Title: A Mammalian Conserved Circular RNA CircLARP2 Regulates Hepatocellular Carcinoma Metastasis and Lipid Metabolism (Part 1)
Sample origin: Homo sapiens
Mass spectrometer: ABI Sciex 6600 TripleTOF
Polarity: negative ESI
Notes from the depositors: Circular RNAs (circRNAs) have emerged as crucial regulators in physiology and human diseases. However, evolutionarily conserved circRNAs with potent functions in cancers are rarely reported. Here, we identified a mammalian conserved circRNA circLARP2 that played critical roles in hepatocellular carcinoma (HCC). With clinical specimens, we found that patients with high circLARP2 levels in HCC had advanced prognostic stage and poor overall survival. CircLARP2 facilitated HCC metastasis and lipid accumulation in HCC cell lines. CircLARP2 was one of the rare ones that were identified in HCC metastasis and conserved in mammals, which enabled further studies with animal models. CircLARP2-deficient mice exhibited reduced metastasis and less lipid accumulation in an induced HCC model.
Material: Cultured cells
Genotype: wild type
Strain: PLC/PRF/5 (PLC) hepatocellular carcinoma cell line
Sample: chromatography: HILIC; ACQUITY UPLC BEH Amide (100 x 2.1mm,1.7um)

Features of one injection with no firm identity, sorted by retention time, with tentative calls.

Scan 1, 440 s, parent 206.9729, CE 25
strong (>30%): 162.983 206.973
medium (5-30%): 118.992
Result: Reads as inorganic or metal-containing ion. (p = 0.80)

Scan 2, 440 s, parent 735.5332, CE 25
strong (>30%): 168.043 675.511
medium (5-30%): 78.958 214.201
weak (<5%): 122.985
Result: Likely formula C37H75N2O7P ([M+HCOO]-, ion C38H76N2O9P-). (p = 0.72).
Peak formulas, by exact mass: 168.043 = C4H11NO4P- | 675.511 = C36H72N2O7P-

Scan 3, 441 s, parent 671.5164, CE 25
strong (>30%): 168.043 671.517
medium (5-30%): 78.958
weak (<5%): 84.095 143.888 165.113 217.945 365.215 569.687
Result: Likely formula C37H73N2O6P ([M-H]-, ion C37H72N2O6P-). Class: Sphingolipids. (p = 0.77).
Peak formulas, by exact mass: 168.043 = C4H11NO4P- | 671.517 = C37H72N2O6P- (precursor)

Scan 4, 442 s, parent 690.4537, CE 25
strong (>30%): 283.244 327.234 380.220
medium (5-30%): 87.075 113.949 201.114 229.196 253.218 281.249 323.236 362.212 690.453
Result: Tentatively the lipid PE O-34:7 (C39H66NO7P, [M-H]-). (p = 0.59).
Peak formulas, by exact mass: 201.114 = C10H17O4- | 229.196 = C17H25- | 253.218 = C16H29O2- | 281.249 = C18H33O2- | 283.244 = C21H31- | 323.236 = C16H36O4P- | 327.234 = C22H31O2- | 362.212 = C17H33NO5P- | 690.453 = C39H65NO7P- (precursor)

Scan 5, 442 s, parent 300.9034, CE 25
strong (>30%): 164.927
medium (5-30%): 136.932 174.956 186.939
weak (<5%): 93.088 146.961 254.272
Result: Reads as inorganic or metal-containing ion. (p = 0.80)

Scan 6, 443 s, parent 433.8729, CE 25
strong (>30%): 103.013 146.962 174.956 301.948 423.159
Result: Reads as inorganic or metal-containing ion. (p = 0.65)

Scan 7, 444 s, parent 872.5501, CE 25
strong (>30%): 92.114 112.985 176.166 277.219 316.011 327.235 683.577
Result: Tentatively the lipid PC 40:9 (C48H78NO8P, [M+HCOO]-). A better scan would help confirm this. (p = 0.55).
Peak formulas, by exact mass: 176.166 = C9H22NO2- | 277.219 = C18H29O2- | 327.235 = C22H31O2- | 683.577 = C48H75O2-

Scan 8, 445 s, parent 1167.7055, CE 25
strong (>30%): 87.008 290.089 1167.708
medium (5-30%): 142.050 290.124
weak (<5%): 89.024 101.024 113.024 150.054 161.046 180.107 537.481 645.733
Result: Ion formula probably C57H103N2O22-. (p = 0.70).
Peak formulas, by exact mass: 142.050 = C6H8NO3- | 290.089 = C11H16NO8- | 1167.708 = C57H103N2O22- (precursor)

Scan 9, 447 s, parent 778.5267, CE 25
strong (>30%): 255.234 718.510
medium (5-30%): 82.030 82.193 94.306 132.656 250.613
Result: Ion formula probably C40H77NO11P-. A better scan would help confirm this. (p = 0.80).
Peak formulas, by exact mass: 82.030 = C4H4NO- | 255.234 = C16H31O2-

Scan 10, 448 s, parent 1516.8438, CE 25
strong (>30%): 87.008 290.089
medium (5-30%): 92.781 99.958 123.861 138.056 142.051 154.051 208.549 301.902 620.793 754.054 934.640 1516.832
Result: Ion formula probably C71H126N3O31-. Class: Sphingolipids. (p = 0.72).
Peak formulas, by exact mass: 138.056 = C7H8NO2- | 142.051 = C6H8NO3- | 154.051 = C7H8NO3- | 290.089 = C11H16NO8- | 1516.832 = C71H126N3O31- (precursor)

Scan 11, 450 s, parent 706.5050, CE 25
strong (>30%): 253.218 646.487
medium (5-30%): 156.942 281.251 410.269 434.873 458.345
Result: Tentatively the lipid PC O-28:1 (C36H72NO7P, [M+HCOO]-). (p = 0.57).
Peak formulas, by exact mass: 253.218 = C16H29O2- | 410.269 = C19H41NO6P-

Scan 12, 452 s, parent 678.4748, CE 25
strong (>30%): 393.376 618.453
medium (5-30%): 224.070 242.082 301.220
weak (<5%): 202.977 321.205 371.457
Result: Tentatively the lipid LPC 26:1 (C34H68NO7P, [M+HCOO]-). (p = 0.61).
Peak formulas, by exact mass: 224.070 = C7H15NO5P- | 242.082 = C14H12NO3- | 393.376 = C26H49O2- | 618.453 = C33H65NO7P-

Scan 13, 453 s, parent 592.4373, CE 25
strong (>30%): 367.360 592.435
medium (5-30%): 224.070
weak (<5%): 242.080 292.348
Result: Ion formula probably C31H63NO7P-. Class: Glycerophospholipids. (p = 0.82).
Peak formulas, by exact mass: 224.070 = C7H15NO5P- | 367.360 = C24H47O2- | 592.435 = C31H63NO7P- (precursor)

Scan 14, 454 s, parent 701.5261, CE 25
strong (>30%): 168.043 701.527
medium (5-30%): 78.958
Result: Ion formula probably C38H74N2O7P-. Another ion of the same compound would help confirm this. (p = 0.73).
Peak formulas, by exact mass: 168.043 = C4H11NO4P- | 701.527 = C38H74N2O7P- (precursor)

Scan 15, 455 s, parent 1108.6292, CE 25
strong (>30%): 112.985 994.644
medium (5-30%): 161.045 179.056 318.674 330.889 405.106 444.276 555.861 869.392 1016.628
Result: Ion formula probably C52H95NNaO22-. Another ion of the same compound would help confirm this.
